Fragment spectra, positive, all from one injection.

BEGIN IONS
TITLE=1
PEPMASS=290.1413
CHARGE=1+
85.0285 100 C4H5O2+
109.1012 69 C8H13+
122.0269 47 C3H8NO2S+
86.0318 33
133.1011 30 C10H13+
183.1379 30 C11H19O2+
67.0545 28 C5H7+
147.1169 21 C11H15+
81.0700 19 C6H9+
230.1466 18
165.1275 17 C11H17O+
130.0498 17 C5H8NO3+
107.0855 15 C8H11+
151.1116 15 C10H15O+
225.1486 14 C13H21O3+ (loss of H3NOS)
101.0597 10 C5H9O2+
229.1438 10 C12H21O4+ (loss of CH3NS)
91.0542 10 C7H7+
60.0812 10 C3H10N+
87.0440 9 C4H7O2+
105.0699 8 C8H9+
57.0703 7 C4H9+
207.1378 7 C13H19O2+ (loss of H5NO2S)
93.0699 7 C7H9+
115.0390 7 C5H7O3+
119.0854 7 C9H11+
121.1010 7 C9H13+
123.1165 6 C9H15+
171.1170 6
211.1334 6 C12H19O3+ (loss of CH5NOS)
189.1270 6 C13H17O+
87.0324 6
161.1324 5 C12H17+
169.1227 5 C10H17O2+
184.1409 5
84.0444 5 C4H6NO+
END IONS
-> Ion formula probably C13H24NO4S+. This ion alone may not settle the call. RT = 3.5 min

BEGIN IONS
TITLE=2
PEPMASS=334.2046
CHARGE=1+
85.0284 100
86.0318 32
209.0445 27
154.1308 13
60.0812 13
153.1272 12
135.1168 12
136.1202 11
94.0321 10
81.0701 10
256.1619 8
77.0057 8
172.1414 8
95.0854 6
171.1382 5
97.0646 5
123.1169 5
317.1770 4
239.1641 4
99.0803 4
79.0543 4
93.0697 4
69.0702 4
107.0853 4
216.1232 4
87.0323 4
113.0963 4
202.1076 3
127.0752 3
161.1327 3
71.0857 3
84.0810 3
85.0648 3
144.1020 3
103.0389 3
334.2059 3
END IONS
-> Low-mass fragments fit 171.1382 C10H19O2+, 153.1272 C10H17O+, 135.1168 C10H15+, 95.0854 C7H11+, 85.0284 C4H5O2+, 81.0701 C6H9+, 60.0812 C3H10N+. Possible markers: 85.0284 (the acylcarnitine marker). No formula scored well. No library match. RT = 3.4 min

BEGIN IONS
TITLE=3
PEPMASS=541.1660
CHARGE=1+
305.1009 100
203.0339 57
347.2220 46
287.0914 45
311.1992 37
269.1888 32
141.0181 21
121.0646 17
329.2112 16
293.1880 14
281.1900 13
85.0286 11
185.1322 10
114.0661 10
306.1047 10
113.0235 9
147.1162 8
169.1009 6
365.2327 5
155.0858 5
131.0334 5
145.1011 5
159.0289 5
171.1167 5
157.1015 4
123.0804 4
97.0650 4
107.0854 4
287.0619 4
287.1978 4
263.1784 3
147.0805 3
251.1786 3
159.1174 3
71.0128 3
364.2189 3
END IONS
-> Low-mass fragments fit 169.1009 C13H13+, 155.0858 C12H11+, 147.1162 C11H15+, 141.0181 C6H5O4+, 121.0646 C8H9O+, 114.0661 C4H8N3O+, 113.0235 C5H5O3+, 85.0286 C4H5O2+. No formula scored well. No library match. RT = 3.5 min

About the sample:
Sample origin: Homo sapiens
Instrument: Q Exactive
Preparation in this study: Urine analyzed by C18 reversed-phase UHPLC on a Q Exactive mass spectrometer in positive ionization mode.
Material: urine
Method: C18 RP-UHPLC positive mode, Q Exactive
Clinical group: type 1 diabetes
Project: SEED Grants - - Urine
Keywords: GNPS, Urine, SEED Grants, Metabolomics
Accession: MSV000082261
